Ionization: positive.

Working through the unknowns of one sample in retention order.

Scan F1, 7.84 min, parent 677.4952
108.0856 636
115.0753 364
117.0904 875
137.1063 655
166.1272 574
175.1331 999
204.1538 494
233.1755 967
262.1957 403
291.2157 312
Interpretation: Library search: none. No formula scored well. Low-mass fragments fit 115.0753 C6H11O2+.

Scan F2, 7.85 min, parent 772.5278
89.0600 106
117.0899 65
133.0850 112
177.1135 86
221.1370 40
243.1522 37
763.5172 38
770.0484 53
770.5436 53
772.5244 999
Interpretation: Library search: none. No formula scored well. Low-mass fragments fit 89.0600 C4H9O2+.

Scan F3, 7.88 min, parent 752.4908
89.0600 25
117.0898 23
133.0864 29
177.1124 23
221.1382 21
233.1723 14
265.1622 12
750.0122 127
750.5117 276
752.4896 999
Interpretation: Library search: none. No formula scored well. Low-mass fragments fit 133.0864 C6H13O3+, 89.0600 C4H9O2+.

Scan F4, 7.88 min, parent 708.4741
89.0596 598 C4H9O2+
133.0854 695 C6H13O3+
177.1119 788 C8H17O4+
199.1238 239
221.1389 392 C10H21O5+
243.1523 256
265.1638 188 C12H25O6+
697.9796 160
705.9846 999
706.4836 835
Interpretation: Tentative composition C32H70NO15+.
Chance of each structure for C32H66O15 [M+NH4]+: CCCCOCCOCCOCCOCCOCCOCCOCCOCCOCCOCCOCCOCCOCCOCCO (16%) | CC(CO)OCC(C)OCC(C)OCC(C)OCCOCCOCCOCCOCCOCCOCCOCCOCCOCCO (in silico) (4%) | not listed (80%)

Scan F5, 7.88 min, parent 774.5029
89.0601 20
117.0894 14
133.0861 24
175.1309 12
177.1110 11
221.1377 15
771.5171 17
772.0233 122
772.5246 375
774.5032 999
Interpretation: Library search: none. No formula scored well. Low-mass fragments fit 133.0861 C6H13O3+, 89.0601 C4H9O2+.

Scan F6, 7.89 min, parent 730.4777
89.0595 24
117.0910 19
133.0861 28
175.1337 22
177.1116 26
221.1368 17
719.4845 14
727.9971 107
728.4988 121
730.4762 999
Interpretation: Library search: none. No formula scored well. Low-mass fragments fit 133.0861 C6H13O3+, 117.0910 C6H13O2+, 89.0595 C4H9O2+.

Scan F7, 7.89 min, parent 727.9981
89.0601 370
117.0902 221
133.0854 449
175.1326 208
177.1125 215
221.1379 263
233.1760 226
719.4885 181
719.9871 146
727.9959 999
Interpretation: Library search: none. No formula scored well. Low-mass fragments fit 89.0601 C4H9O2+.

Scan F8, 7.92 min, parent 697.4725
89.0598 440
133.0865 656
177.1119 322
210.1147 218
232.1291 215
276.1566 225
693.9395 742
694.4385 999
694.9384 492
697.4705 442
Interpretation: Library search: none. No formula scored well. Low-mass fragments fit 89.0598 C4H9O2+.
